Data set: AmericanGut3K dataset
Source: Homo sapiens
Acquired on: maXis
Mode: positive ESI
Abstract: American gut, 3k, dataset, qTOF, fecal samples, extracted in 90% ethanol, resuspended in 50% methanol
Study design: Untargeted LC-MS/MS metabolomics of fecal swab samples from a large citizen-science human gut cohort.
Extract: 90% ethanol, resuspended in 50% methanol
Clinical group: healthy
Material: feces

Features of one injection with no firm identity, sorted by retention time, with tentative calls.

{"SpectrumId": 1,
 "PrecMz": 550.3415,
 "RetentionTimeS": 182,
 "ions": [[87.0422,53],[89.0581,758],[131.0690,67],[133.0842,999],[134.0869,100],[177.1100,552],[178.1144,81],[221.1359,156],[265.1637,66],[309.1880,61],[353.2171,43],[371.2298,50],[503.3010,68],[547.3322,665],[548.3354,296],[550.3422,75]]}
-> Best ion formula, uncertain: C23H52NO13+. This scan alone may not settle the call. Some main peaks are unassigned, so the spectrum may be mixed.

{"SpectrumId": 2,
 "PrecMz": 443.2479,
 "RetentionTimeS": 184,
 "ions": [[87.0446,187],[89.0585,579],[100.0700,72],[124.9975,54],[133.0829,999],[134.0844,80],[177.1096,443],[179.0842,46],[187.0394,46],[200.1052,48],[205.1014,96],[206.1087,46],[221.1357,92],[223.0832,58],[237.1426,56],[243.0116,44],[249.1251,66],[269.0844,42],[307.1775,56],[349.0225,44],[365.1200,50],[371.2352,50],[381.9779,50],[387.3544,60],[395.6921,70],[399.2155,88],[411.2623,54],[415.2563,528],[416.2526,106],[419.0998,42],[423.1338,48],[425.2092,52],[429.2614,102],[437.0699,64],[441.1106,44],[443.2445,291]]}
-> Best ion formula, uncertain: C19H39O11+. Some main peaks are unassigned, so the spectrum may be mixed.

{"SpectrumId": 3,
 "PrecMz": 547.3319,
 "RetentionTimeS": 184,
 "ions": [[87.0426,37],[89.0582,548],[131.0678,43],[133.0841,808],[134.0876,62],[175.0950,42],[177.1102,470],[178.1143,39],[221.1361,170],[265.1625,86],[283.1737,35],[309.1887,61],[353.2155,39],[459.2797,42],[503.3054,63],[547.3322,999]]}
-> Best ion formula, uncertain: C24H51O13+. This scan alone may not settle the call.
